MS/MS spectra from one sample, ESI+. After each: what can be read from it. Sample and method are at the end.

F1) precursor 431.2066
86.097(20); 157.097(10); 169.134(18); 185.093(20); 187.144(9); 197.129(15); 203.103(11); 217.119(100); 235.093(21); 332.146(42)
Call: Fragments with one fitting formula: 169.134 C9H17N2O+, 157.097 C7H13N2O2+, 86.097 C5H12N+. Formula: undetermined. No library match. Observed at 0.5 min.

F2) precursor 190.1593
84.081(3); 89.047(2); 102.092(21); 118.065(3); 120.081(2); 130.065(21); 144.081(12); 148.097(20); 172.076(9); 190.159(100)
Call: Tentative composition C13H20N+. Observed at 1.0 min.

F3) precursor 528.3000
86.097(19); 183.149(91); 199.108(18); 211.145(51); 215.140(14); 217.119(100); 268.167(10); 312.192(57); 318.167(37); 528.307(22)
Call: Fragments with one fitting formula: 86.097 C5H12N+. Formula: undetermined. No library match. Observed at 1.4 min.

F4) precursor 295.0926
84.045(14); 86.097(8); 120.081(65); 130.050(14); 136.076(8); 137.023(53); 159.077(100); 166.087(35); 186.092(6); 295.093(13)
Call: Likely formula C13H14N2O6 ([M+H]+, ion C13H15N2O6+). Observed at 1.5 min.
Peaks:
- 295.093 C13H15N2O6+ precursor
- 186.092 C12H12NO+
- 166.087 C9H12NO2+
- 159.077 C6H11N2O3+
- 137.023 C7H5O3+
- 136.076 C8H10NO+
- 130.050 C5H8NO3+
- 120.081 C8H10N+
- 84.045 C4H6NO+

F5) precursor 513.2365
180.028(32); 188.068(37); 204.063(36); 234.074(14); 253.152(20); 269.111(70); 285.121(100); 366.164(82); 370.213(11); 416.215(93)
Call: Formula: undetermined. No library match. Observed at 2.3 min.

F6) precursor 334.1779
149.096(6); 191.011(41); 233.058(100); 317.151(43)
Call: Likely formula C15H25O5P ([M+NH4]+, ion C15H29NO5P+). Observed at 3.6 min.
Peaks:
- 317.151 C15H26O5P+ (NH3 lost)
- 233.058 C9H14O5P+
- 191.011 C6H8O5P+
- 149.096 C10H13O+

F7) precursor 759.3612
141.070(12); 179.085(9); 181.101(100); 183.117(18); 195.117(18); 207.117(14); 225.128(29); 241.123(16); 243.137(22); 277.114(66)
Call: Fragments with one fitting formula: 141.070 C11H9+. Formula: undetermined. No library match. Observed at 4.1 min.

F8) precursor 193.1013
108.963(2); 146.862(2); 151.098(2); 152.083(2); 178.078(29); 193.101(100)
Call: Tentative composition C15H13+. Observed at 4.1 min.
Peaks:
- 193.101 C15H13+ precursor
- 178.078 C14H10+•

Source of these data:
Listed for the study as a whole: Pseudomonas, Bacillus
Instrument: Q Exactive
Medium: LB agar
Time: 48 h
Study: Pseud Bac timecourse 2
